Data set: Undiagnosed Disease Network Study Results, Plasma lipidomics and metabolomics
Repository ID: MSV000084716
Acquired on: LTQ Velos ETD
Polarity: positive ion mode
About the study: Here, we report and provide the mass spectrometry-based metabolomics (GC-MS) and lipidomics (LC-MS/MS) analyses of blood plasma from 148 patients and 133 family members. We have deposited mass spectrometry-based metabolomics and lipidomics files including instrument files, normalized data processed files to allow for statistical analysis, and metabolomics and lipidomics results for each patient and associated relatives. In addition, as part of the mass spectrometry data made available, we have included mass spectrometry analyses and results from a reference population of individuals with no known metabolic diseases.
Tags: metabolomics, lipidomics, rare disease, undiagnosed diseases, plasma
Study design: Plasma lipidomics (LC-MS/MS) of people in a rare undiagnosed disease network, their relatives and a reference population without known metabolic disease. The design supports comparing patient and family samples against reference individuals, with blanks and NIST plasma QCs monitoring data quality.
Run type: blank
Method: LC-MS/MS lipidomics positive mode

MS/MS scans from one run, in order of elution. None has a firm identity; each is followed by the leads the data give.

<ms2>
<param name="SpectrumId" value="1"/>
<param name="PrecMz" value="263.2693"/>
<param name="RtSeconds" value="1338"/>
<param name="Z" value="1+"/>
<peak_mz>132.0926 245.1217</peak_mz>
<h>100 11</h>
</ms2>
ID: Ion formula probably C14H35N2O2+. This scan alone may not settle the call.

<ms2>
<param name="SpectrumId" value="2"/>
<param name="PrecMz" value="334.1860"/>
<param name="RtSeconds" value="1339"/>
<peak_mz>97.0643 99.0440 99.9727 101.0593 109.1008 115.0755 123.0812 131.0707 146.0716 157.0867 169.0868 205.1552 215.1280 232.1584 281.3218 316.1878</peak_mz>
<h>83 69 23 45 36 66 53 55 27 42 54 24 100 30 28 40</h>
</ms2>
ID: Ion formula probably C15H28NO7+. (p = 0.61).
Fragment ions: 97.0643 = C6H9O+ | 99.0440 = C5H7O2+ | 101.0593 = C5H9O2+ | 109.1008 = C8H13+ | 115.0755 = C6H11O2+ | 123.0812 = C8H11O+ | 131.0707 = C6H11O3+ | 146.0716 = C10H10O+• | 157.0867 = C8H13O3+ | 215.1280 = C11H19O4+

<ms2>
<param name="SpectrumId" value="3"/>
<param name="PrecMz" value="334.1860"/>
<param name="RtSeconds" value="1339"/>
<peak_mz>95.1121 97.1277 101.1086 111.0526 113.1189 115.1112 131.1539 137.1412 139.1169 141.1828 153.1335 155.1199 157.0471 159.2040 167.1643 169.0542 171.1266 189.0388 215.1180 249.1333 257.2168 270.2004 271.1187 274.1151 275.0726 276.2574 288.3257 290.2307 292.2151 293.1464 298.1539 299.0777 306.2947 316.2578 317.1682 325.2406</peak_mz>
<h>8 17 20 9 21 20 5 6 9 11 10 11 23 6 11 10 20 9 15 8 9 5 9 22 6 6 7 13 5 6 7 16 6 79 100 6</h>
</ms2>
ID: Ion formula probably C15H28NO7+. This scan alone may not settle the call.

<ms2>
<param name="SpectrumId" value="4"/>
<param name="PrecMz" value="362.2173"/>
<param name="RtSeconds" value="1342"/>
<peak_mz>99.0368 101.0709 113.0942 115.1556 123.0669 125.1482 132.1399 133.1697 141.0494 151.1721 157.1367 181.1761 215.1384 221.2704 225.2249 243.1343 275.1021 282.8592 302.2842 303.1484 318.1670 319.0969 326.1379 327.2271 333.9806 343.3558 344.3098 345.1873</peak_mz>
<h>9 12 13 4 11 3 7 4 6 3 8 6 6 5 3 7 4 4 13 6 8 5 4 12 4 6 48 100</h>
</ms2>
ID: Composition C17H32NO7+; not identified further. This scan alone may not settle the call.

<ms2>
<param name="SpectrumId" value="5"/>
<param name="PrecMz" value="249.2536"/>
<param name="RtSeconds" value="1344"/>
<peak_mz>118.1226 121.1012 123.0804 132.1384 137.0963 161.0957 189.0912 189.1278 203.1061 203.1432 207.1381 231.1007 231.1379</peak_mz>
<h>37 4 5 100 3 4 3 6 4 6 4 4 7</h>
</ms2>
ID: Fragments with one fitting formula: 132.1384 C7H18NO+, 118.1226 C6H16NO+.

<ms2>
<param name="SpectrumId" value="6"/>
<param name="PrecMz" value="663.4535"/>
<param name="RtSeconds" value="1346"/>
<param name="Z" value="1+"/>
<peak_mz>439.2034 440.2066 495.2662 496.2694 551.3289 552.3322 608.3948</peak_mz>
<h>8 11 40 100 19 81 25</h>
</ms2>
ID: Likely Tris(2,4-di-tert-butylphenyl)phosphate, CC(C)(C)c1ccc(OP(=O)(Oc2ccc(C(C)(C)C)cc2C(C)(C)C)Oc2ccc(C(C)(C)C)cc2C(C)(C)C)c(C(C)(C)C)c1 (C42H63O4P, [M+H]+).

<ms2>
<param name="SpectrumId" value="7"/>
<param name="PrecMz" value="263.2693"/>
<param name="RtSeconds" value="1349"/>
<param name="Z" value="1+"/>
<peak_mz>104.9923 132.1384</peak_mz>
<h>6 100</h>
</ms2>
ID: Ion formula probably C14H35N2O2+. (p = 0.74).
Fragment ions: 132.1384 = C7H18NO+

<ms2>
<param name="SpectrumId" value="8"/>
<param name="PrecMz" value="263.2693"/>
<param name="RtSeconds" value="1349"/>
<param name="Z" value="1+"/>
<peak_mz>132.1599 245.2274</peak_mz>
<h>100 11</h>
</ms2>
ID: Ion formula probably C14H35N2O2+. This scan alone may not settle the call. Much of the strong signal is not assigned to this ion.

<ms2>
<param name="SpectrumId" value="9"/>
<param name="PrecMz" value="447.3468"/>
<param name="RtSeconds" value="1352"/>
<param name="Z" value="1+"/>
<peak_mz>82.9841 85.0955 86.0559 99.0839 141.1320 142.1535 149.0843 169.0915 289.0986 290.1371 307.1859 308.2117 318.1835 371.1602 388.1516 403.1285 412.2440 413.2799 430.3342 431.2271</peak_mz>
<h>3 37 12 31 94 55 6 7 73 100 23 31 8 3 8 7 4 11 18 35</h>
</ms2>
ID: Ion formula probably C28H47O4+. This scan alone may not settle the call. Much of the strong signal is not assigned to this ion.

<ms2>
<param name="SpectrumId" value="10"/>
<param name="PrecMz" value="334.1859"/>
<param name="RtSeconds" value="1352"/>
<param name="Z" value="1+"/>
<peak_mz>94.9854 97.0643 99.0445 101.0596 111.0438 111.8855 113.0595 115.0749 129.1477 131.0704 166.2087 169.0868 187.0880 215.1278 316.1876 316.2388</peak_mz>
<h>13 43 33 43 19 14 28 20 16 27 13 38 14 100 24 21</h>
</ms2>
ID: Ion formula probably C15H28NO7+. This spectrum alone may not be enough to confirm it. (p = 0.81).
Fragment ions: 97.0643 = C6H9O+ | 99.0445 = C5H7O2+ | 101.0596 = C5H9O2+ | 111.0438 = C6H7O2+ | 113.0595 = C6H9O2+ | 115.0749 = C6H11O2+ | 131.0704 = C6H11O3+ | 215.1278 = C11H19O4+

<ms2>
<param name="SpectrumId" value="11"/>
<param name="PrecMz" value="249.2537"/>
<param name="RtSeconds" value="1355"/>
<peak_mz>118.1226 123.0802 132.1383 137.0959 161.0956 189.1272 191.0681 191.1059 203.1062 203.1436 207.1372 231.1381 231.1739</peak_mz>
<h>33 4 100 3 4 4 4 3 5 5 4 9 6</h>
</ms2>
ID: Fragments with one fitting formula: 132.1383 C7H18NO+, 118.1226 C6H16NO+.

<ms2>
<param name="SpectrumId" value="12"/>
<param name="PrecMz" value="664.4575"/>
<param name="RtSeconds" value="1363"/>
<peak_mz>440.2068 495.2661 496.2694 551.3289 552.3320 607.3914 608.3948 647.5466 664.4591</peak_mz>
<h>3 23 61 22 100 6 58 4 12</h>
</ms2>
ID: Ion formula probably C42H64O4P+. The selected precursor is its M+1 isotope peak.

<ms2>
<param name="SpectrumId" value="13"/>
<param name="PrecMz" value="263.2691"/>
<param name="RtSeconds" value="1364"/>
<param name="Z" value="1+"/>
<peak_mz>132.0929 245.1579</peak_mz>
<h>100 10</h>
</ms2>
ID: Ion formula probably C14H35N2O2+. This scan alone may not settle the call.

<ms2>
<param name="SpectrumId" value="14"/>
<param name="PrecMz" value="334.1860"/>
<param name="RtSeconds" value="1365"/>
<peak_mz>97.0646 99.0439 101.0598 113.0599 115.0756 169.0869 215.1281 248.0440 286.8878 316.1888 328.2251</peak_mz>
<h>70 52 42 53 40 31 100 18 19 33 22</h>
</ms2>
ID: Tentative formulas, best first: C15H28NO7+ 0.61. Under C15H28NO7+: peaks explained: 215.1281 C11H19O4+, 115.0756 C6H11O2+, 113.0599 C6H9O2+, 101.0598 C5H9O2+, 99.0439 C5H7O2+, 97.0646 C6H9O+.

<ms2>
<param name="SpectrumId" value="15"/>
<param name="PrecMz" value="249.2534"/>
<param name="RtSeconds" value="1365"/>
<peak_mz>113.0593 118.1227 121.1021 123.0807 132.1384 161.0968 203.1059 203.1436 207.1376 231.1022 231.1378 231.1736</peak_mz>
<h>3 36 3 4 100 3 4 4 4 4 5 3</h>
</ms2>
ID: Fragments with one fitting formula: 132.1384 C7H18NO+, 118.1227 C6H16NO+.

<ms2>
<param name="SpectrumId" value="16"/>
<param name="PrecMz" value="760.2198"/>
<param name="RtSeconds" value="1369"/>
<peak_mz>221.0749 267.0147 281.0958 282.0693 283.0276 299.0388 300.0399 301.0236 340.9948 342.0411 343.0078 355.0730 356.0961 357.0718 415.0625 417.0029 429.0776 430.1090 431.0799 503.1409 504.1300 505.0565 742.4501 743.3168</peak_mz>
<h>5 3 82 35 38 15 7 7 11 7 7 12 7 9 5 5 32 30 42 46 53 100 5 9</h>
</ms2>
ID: Reads as siloxane background ion. This scan alone may not settle the call. (p = 0.93)
